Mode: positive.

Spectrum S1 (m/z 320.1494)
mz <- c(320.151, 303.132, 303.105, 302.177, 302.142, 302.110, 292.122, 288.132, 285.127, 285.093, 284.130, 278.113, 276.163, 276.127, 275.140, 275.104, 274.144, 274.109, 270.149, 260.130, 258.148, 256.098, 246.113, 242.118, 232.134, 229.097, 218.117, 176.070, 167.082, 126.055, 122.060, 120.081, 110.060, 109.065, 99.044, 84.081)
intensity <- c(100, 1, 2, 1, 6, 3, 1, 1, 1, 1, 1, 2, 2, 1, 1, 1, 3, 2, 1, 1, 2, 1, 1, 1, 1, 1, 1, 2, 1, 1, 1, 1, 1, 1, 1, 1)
Likely formula C17H21NO5 ([M+H]+, ion C17H22NO5+). RT 153 s.

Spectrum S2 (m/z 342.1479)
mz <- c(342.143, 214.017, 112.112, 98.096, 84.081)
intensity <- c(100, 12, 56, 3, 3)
Fragments with one fitting formula: 112.112 C7H14N+, 98.096 C6H12N+, 84.081 C5H10N+. Tentative formulas, best first: C15H24N3O4S+ (71% of fragment height); C23H20NO2+ (57% of fragment height). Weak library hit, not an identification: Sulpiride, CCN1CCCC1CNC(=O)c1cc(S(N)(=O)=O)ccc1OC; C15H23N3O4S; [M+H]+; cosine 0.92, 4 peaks. RT 153 s.

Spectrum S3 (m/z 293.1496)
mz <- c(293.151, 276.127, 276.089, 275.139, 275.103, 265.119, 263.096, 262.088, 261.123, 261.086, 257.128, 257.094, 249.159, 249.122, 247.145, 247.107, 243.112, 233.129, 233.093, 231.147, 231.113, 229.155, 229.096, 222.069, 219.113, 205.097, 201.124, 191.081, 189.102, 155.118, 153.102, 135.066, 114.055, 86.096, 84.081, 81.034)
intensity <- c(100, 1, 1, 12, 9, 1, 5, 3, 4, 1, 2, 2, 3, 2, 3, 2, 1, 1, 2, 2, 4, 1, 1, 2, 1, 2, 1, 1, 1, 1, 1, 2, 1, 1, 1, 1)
Losses from the precursor: H2O to 275.139, CH4O to 261.123, CO2 to 249.159, C2H6O to 247.107. Fragments with one fitting formula: 155.118 C8H15N2O+, 153.102 C8H13N2O+, 135.066 C6H7N4+, 114.055 C5H8NO2+, 86.096 C5H12N+, 84.081 C5H10N+, 81.034 C5H5O+. RT 156 s.

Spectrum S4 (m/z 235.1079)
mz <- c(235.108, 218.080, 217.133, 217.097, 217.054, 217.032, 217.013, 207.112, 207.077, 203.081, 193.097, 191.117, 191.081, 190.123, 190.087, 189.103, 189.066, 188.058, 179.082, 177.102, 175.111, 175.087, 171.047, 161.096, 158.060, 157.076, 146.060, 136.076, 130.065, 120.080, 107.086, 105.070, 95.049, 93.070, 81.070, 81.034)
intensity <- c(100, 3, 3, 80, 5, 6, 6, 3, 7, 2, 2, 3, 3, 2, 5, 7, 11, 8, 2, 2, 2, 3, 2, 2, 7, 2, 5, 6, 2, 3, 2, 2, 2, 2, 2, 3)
ion <- c("C12H15N2O3+ precursor", NA, NA, "C12H13N2O2+ loss of H2O", NA, NA, NA, NA, "C10H11N2O3+ loss of C2H4", NA, NA, NA, NA, NA, NA, NA, "C10H9N2O2+ loss of C2H6O", "C10H8N2O2+•", NA, NA, NA, NA, NA, NA, "C10H8NO+ loss of C2H7NO2", NA, "C9H8NO+ loss of C3H7NO2", "C8H10NO+ loss of C4H5NO2", NA, NA, NA, NA, NA, NA, NA, NA)
Likely formula C12H14N2O3 ([M+H]+, ion C12H15N2O3+). Estimated probability 0.80. RT 160 s.

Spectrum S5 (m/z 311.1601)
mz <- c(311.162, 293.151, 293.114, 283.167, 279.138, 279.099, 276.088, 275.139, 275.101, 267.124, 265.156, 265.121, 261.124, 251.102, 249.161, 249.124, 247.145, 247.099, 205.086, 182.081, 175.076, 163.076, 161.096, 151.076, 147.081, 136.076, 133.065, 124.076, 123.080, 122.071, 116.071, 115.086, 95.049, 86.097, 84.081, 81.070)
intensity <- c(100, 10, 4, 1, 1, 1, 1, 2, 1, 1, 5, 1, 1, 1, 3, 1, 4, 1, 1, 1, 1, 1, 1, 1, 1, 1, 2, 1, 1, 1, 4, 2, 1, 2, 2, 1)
ion <- c("C15H23N2O5+ precursor", NA, NA, NA, NA, NA, NA, "C15H19N2O3+ loss of 2 H2O", NA, NA, NA, NA, "C14H17N2O3+ loss of CH6O2", "C12H15N2O4+ loss of C3H8O", "C14H21N2O2+ loss of CH2O3", "C13H17N2O3+ loss of C2H6O2", "C14H19N2O2+ loss of CH2O2 + H2O", NA, "C12H13O3+", "C9H12NO3+", "C11H11O2+", "C10H11O2+", "C11H13O+", "C9H11O2+", "C10H11O+", "C8H10NO+", "C9H9O+", "C7H10NO+", "C8H11O+", NA, "C5H10NO2+", "C5H11N2O+", "C6H7O+", "C5H12N+", "C5H10N+", "C6H9+")
Tentative composition C15H23N2O5+. Estimated probability 0.76. RT 161 s.

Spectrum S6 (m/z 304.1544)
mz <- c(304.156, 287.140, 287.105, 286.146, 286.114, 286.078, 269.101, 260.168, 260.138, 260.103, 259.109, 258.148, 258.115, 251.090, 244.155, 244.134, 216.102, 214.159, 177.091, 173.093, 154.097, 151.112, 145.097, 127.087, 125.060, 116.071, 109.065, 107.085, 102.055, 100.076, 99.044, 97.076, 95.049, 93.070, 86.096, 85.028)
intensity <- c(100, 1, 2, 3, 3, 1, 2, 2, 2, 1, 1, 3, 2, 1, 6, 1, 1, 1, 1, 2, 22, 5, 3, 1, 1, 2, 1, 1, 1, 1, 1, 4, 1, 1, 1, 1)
Losses from the precursor: CH2O2 to 258.148. Fragments with one fitting formula: 154.097 C7H12N3O+, 151.112 C10H15O+, 145.097 C6H13N2O2+, 125.060 C7H9O2+, 116.071 C5H10NO2+, 100.076 C5H10NO+, 97.076 C5H9N2+, 93.070 C7H9+. RT 163 s.

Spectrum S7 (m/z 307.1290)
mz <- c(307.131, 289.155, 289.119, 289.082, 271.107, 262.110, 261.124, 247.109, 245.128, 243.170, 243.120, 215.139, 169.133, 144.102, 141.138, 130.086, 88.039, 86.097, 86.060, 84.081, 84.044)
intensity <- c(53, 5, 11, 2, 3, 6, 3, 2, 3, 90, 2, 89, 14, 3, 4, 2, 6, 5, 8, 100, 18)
Tentative composition C15H19N2O5+. RT 168 s.

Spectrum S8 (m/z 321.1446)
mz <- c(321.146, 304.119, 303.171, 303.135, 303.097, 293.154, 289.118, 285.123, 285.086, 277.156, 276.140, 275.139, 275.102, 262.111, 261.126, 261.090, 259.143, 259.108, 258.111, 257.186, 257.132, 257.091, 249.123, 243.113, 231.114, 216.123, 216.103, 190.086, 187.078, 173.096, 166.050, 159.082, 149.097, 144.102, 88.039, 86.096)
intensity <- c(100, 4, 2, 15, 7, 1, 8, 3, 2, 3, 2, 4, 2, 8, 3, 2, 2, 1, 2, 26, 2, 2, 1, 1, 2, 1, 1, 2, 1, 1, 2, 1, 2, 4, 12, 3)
Tentative composition C16H21N2O5+. RT 179 s.

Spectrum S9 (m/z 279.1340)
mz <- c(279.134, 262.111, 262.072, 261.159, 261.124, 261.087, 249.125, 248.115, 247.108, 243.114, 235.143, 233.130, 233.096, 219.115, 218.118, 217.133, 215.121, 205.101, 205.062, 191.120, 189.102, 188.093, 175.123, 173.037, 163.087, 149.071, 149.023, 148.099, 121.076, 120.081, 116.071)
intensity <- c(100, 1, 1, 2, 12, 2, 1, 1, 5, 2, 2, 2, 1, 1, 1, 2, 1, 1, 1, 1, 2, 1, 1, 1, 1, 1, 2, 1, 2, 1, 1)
ion <- c("C14H19N2O4+ precursor", NA, NA, NA, "C14H17N2O3+ loss of H2O", NA, NA, NA, "C13H15N2O3+ loss of CH4O", NA, "C13H19N2O2+ loss of CO2", NA, NA, NA, "C13H16NO2+ loss of CH3NO2", "C13H17N2O+ loss of CH2O3", NA, NA, NA, NA, "C11H13N2O+ loss of C3H6O3", NA, "C11H15N2+", NA, "C9H11N2O+", "C8H9N2O+", "C8H5O3+", NA, "C7H9N2+", "C8H10N+", "C5H10NO2+")
Likely formula C14H18N2O4 ([M+H]+, ion C14H19N2O4+). Estimated probability 0.80. RT 179 s.

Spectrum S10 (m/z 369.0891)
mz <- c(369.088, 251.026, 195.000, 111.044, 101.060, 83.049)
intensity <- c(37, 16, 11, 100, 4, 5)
Tentative formulas, best first: C20H18O5P+ (86% of fragment height); C21H18ClO4+ (86% of fragment height). If right, neutral C20H17O5P, [M+H]+. Under C20H18O5P+: fragments: 111.044 C6H7O2+, 101.060 C5H9O2+, 83.049 C5H7O+. RT 184 s.

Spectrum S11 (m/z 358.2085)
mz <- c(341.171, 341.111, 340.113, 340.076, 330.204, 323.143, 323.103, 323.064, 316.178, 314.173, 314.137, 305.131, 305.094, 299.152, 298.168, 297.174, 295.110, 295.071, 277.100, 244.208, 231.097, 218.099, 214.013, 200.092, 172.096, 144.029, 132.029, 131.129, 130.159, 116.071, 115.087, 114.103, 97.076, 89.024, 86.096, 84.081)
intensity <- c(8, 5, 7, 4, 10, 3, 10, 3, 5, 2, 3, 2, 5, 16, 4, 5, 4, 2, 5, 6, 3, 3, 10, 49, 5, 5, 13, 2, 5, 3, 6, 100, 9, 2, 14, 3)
ion <- c(NA, NA, NA, NA, NA, NA, NA, NA, NA, NA, NA, NA, NA, NA, NA, NA, NA, NA, NA, NA, NA, NA, NA, "C9H14NO4+", "C8H14NO3+", "C5H6NO4+", "C4H6NO4+", NA, "C8H20N+", NA, "C5H11N2O+", "C5H12N3+", "C5H9N2+", NA, "C5H12N+", NA)
[M+H]+ of C15H27N5O5; probably CC(C)CC(NC(=O)C1OC1C(=O)O)C(=O)NCCCCNC(=N)N or a near isomer. A better scan would help confirm this. Estimated probability 0.86. RT 189 s.
Ranked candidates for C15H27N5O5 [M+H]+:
- 0.23 CC(C)CC(NC(=O)C1OC1C(=O)O)C(=O)NCCCCNC(=N)N
- 0.04 CCC(C)C(NC(=O)C1OC1C(=O)O)C(=O)NCCCCNC(=N)N (in silico)
- 0.03 CC(C)CC(NC(=O)C1OC1C(=O)O)C(=O)NCCCCN=CNN
- 0.70 something else

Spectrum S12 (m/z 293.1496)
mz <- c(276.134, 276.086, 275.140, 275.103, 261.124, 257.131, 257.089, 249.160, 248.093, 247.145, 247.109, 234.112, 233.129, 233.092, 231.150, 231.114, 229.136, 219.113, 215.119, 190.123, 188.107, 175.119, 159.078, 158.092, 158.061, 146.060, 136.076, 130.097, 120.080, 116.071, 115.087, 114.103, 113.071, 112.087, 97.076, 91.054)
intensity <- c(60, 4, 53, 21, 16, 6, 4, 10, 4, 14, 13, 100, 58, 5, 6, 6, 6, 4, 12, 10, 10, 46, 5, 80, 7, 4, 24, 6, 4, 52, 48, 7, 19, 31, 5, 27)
Losses from the precursor: H2O to 275.140, CH4O to 261.124, CH2O2 to 247.145, C2H4O2 to 233.129. Fragments with one fitting formula: 158.092 C6H12N3O2+, 136.076 C8H10NO+, 130.097 C5H12N3O+, 116.071 C5H10NO2+, 115.087 C5H11N2O+, 114.103 C5H12N3+, 113.071 C5H9N2O+, 112.087 C5H10N3+, 97.076 C5H9N2+, 91.054 C7H7+. RT 191 s.

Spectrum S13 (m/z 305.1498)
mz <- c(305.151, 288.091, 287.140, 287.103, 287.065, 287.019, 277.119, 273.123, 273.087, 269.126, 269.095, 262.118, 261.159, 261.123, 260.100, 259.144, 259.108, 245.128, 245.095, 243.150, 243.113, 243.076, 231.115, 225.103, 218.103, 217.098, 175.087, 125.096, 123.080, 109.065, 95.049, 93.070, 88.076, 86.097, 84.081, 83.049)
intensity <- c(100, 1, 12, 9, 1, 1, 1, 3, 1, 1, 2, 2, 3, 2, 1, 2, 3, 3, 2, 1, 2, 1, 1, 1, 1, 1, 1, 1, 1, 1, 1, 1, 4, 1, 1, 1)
Losses from the precursor: H2O to 287.140, CH4O to 273.123, CO2 to 261.159, C2H6O to 259.108. Fragments with one fitting formula: 125.096 C8H13O+, 123.080 C8H11O+, 109.065 C7H9O+, 95.049 C6H7O+, 93.070 C7H9+, 88.076 C4H10NO+, 86.097 C5H12N+, 84.081 C5H10N+, 83.049 C5H7O+. RT 192 s.

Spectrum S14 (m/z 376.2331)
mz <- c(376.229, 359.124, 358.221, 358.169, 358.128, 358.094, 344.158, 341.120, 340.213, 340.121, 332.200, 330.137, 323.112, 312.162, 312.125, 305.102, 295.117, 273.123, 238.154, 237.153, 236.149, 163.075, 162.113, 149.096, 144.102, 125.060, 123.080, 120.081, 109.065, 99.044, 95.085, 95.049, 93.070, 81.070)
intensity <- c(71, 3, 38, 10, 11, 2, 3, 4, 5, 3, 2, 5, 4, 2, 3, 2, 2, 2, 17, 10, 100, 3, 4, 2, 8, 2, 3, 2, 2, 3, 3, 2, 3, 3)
Losses from the precursor: H2O to 358.221. Tentative formulas, best first: C18H34NO7+ (49% of fragment height). If right, neutral C18H33NO7, [M+H]+. Under C18H34NO7+: assigned ions: 358.221 C18H32NO6+, 236.149 C10H22NO5+, 162.113 C7H16NO3+, 144.102 C7H14NO2+. RT 209 s.

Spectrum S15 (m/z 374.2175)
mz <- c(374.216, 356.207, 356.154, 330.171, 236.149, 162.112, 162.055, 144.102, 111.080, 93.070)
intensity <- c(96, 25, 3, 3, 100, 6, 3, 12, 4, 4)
ion <- c("C18H32NO7+ precursor", "C18H30NO6+ loss of H2O", NA, NA, "C10H22NO5+", "C7H16NO3+", NA, "C7H14NO2+", NA, NA)
Tentative composition C18H32NO7+. Estimated probability 0.78. RT 214 s.

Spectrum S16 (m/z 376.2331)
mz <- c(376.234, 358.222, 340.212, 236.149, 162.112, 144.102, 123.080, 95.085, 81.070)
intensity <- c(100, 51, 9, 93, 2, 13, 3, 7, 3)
ion <- c("C18H34NO7+ precursor", "C18H32NO6+ loss of H2O", "C18H30NO5+ loss of 2 H2O", "C10H22NO5+", NA, "C7H14NO2+", NA, "C7H11+", NA)
Tentatively the lipid LDGTS 8:1;O (C18H33NO7, [M+H]+). Estimated probability 0.66. RT 220 s.

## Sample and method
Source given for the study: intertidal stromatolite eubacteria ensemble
Instrument: Q Exactive
This injection: setting: stromatolite barrage pool; site: S2; method: C18 reverse phase, positive ESI, Q Exactive; material: pool water (dissolved organic matter)
Data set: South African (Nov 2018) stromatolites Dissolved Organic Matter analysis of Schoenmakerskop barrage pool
